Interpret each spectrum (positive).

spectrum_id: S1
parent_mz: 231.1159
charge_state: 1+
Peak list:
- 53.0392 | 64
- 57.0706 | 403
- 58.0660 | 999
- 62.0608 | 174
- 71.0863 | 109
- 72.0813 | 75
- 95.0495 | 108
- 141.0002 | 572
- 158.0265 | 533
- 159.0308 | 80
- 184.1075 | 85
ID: Tentative composition C10H19N2O2S+. (p = 0.58). RT 12.7 min.
Chance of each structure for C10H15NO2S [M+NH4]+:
N-tert-butylbenzenesulfonamide, CC(C)(C)NS(=O)(=O)c1ccccc1 (27%)
none of these (73%)
Fragment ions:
158.0265 C6H8NO2S+
95.0495 C6H7O+
72.0813 C4H10N+
71.0863 C5H11+
62.0608 C2H8NO+
58.0660 C3H8N+
57.0706 C4H9+
53.0392 C4H5+

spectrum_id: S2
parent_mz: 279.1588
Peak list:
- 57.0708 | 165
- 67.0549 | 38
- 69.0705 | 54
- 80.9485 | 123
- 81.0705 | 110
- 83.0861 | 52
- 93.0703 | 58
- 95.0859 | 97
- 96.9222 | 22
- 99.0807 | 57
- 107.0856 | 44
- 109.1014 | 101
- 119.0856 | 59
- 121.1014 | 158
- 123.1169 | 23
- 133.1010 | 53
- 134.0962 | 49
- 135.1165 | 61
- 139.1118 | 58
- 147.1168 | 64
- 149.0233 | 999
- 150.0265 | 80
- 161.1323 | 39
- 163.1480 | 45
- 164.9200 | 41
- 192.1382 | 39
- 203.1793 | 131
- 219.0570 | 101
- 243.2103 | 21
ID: C16H23O4+; most likely C16H22O4 as [M+H]+. No structure assigned. Likely class: Benzene and substituted derivatives. (p = 1.00). RT 24.9 min.
Chance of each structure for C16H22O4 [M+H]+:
Dibutyl phthalate, CCCCOC(=O)c1ccccc1C(=O)OCCCC (29%)
Diisobutyl phthalate, CC(C)COC(=O)c1ccccc1C(=O)OCC(C)C (7%)
none of these (64%)
Fragment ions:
163.1480 C12H19+
149.0233 C8H5O3+
147.1168 C11H15+
139.1118 C9H15O+
135.1165 C10H15+
133.1010 C10H13+
121.1014 C9H13+
119.0856 C9H11+
109.1014 C8H13+
107.0856 C8H11+
99.0807 C6H11O+
95.0859 C7H11+
93.0703 C7H9+
83.0861 C6H11+
81.0705 C6H9+
69.0705 C5H9+
57.0708 C4H9+

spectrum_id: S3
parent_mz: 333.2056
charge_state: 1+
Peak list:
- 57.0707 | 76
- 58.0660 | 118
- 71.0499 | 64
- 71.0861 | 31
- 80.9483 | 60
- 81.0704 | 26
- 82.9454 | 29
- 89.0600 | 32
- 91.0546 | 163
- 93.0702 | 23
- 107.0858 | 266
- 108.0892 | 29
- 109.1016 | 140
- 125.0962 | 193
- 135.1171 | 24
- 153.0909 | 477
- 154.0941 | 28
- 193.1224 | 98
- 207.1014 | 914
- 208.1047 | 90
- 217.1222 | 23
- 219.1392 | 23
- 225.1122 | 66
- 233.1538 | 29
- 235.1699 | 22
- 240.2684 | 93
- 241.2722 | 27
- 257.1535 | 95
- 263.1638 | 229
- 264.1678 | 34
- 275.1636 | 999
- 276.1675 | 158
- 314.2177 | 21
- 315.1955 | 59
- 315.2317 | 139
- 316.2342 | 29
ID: [M+H]+ of C20H28O4; a weak lead is Cannabichromanon, CCCCCc1cc(O)c2c(c1)OC(C)(C)C(CCC(C)=O)C2=O or something close to it. Likely class: Benzopyrans. (p = 0.52). RT 28.4 min.
Chance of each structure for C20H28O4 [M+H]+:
Cannabichromanon, CCCCCc1cc(O)c2c(c1)OC(C)(C)C(CCC(C)=O)C2=O (33%)
none of these (67%)
Fragment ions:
315.1955 C20H27O3+
275.1636 C17H23O3+
263.1638 C16H23O3+
257.1535 C17H21O2+
225.1122 C12H17O4+
207.1014 C12H15O3+
193.1224 C12H17O2+
153.0909 C9H13O2+
125.0962 C8H13O+
109.1016 C8H13+
107.0858 C8H11+
91.0546 C7H7+
71.0499 C4H7O+
57.0707 C4H9+

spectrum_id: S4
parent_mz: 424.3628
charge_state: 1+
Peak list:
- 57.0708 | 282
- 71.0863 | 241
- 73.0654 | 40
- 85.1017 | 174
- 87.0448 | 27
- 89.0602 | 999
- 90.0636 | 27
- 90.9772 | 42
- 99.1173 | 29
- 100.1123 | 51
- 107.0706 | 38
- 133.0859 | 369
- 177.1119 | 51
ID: [M+NH4]+ of C22H46O6; a weak lead is Laureth-5, CCCCCCCCCCCCOCCOCCOCCOCCOCCO or something close to it. Likely class: Organooxygen compounds. (p = 0.68). RT 28.7 min.
Chance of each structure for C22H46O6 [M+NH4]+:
Laureth-5, CCCCCCCCCCCCOCCOCCOCCOCCOCCO (68%)
CCCCCC(C)CCCCCOCCOCCOCCOCCOCCO (7%)
CCCCCCCCC(C)CCOCCOCCOCCOCCOCCO (6%)
CCCCCCC(C)CCCCOCCOCCOCCOCCOCCO (3%)
none of these (16%)
Fragment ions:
85.1017 C6H13+
73.0654 C4H9O+
71.0863 C5H11+
57.0708 C4H9+

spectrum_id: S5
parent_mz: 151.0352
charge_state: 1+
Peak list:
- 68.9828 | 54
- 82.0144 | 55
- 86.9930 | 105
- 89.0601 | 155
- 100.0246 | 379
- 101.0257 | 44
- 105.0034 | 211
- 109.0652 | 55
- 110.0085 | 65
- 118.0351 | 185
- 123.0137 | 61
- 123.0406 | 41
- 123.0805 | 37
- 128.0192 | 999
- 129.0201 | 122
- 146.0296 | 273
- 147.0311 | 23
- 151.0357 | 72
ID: Probably not a sample metabolite as such: magnesium adduct ion, MgC5H7N2O2+. (p = 0.79). RT 27.0 min.

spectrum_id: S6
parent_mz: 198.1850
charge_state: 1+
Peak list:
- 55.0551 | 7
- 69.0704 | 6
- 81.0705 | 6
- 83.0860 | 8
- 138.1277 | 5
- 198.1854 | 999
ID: C12H24NO+; most likely C12H23NO as [M+H]+. No structure assigned. (p = 0.88). RT 25.9 min.
Fragment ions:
198.1854 C12H24NO+ (precursor)
138.1277 C9H16N+
83.0860 C6H11+
81.0705 C6H9+
69.0704 C5H9+
55.0551 C4H7+

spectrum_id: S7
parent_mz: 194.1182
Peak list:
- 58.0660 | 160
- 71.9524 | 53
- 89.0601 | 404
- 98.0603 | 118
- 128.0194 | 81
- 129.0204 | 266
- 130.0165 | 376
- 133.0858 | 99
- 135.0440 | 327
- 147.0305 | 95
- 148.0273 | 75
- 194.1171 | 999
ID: C11H16NO2+; most likely C11H15NO2 as [M+H]+. No structure assigned. RT 18.1 min.

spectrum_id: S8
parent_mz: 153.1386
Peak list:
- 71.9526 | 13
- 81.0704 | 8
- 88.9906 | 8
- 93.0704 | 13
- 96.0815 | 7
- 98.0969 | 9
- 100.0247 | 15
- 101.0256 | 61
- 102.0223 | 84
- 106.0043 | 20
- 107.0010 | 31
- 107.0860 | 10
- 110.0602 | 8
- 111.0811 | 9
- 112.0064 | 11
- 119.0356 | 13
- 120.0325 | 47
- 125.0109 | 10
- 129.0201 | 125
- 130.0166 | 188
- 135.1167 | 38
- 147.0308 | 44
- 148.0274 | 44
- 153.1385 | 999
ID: Tentative composition C9H17N2+. RT 21.9 min.

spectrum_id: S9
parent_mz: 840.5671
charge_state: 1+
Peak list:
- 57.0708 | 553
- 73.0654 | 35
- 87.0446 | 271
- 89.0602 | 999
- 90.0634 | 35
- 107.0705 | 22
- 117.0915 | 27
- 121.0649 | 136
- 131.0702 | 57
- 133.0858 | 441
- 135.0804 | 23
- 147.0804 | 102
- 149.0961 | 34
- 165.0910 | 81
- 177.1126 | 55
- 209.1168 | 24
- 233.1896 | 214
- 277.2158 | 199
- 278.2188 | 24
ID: [M+NH4]+ of C42H78O15; a weak lead is Triton X-100.14, CC(C)(C)CC(C)(C)c1ccc(OCCOCCOCCOCCOCCOCCOCCOCCOCCOCCOCCOCCOCCOCCO)cc1 or something close to it. (p = 0.53). RT 26.6 min.
Chance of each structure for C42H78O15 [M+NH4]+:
Triton X-100.14, CC(C)(C)CC(C)(C)c1ccc(OCCOCCOCCOCCOCCOCCOCCOCCOCCOCCOCCOCCOCCOCCO)cc1 (45%)
CCCCCCCCc1ccc(OCCOCCOCCOCCOCCOCCOCCOCCOCCOCCOCCOCCOCCOCCO)cc1 (3%)
none of these (52%)
Fragment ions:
277.2158 C18H29O2+
233.1896 C16H25O+
177.1126 C8H17O4+
165.0910 C10H13O2+
147.0804 C10H11O+
133.0858 C6H13O3+
131.0702 C6H11O3+
121.0649 C8H9O+
89.0602 C4H9O2+
87.0446 C4H7O2+
57.0708 C4H9+

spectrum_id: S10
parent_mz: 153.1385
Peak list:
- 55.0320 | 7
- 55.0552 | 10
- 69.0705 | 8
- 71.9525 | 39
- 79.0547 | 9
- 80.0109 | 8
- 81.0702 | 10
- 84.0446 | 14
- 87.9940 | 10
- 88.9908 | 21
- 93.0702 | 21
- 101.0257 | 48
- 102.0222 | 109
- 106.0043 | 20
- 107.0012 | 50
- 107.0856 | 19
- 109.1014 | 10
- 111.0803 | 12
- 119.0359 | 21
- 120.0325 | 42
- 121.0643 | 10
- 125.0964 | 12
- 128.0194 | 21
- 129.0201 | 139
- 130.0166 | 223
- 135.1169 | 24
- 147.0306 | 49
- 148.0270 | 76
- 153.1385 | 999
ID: Tentative composition C9H17N2+. RT 15.3 min.

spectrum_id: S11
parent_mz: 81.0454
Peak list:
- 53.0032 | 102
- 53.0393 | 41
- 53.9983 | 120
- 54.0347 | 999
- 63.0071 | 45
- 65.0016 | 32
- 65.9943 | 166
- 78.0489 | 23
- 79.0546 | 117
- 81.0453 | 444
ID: Mass differences fit HCN to 54.0347. RT 22.4 min.

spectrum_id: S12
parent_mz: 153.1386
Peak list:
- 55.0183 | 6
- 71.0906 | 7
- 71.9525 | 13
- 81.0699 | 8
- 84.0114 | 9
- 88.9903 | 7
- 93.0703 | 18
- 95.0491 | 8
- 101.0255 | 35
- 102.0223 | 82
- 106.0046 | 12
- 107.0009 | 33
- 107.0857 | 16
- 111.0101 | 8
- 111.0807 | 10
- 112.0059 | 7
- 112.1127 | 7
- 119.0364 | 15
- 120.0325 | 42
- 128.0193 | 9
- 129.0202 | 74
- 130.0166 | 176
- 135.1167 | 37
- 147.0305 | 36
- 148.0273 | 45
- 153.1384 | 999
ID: Tentative composition C9H17N2+. RT 23.3 min.

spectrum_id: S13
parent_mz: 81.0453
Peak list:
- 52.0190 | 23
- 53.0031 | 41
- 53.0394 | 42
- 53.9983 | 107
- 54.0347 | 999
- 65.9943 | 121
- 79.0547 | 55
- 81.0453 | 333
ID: Mass differences fit HCN to 54.0347. RT 23.4 min.

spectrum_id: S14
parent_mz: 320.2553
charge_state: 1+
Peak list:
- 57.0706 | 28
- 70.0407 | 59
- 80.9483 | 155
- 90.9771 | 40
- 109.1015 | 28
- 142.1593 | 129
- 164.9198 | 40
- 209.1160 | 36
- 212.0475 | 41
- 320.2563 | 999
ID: Small ions: 142.1593 C9H20N+, 109.1015 C8H13+. RT 19.8 min.

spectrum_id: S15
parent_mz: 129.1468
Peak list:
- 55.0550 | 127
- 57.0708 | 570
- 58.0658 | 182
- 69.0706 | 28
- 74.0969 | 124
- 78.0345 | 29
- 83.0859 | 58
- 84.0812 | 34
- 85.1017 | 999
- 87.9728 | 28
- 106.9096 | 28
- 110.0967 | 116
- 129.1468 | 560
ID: Not annotated. RT 17.1 min.

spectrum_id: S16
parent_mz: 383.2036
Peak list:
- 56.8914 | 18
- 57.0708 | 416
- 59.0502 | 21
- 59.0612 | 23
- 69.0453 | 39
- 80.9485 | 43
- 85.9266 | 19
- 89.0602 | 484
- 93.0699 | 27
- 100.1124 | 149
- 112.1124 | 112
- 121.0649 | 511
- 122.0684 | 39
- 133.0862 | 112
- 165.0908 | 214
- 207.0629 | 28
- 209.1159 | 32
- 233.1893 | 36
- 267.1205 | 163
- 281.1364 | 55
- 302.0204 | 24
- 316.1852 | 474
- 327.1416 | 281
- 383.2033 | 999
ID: C18H32NaO7+; most likely C18H32O7 as [M+Na]+. No structure assigned. (p = 0.84). RT 27.0 min.
Chance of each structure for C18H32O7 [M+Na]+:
Tributyl citrate, CCCCOC(=O)CC(O)(CC(=O)OCCCC)C(=O)OCCCC (36%)
tris(2-methylpropyl) 2-hydroxypropane-1,2,3-tricarboxylate, CC(C)COC(=O)CC(O)(CC(=O)OCC(C)C)C(=O)OCC(C)C (17%)
none of these (47%)
Fragment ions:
383.2033 C18H32NaO7+ (precursor)
327.1416 C14H24NaO7+
281.1364 C13H22NaO5+
267.1205 C12H20NaO5+
233.1893 C16H25O+
207.0629 C9H12NaO4+
165.0908 C10H13O2+
133.0862 C6H13O3+
121.0649 C8H9O+
93.0699 C7H9+
89.0602 C4H9O2+
57.0708 C4H9+

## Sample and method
Species named by the depositors: Water
Material: drinking water passive sampler extract
Method: in-house method, reversed-phase LC-HRMS
Keywords: Network
Accession: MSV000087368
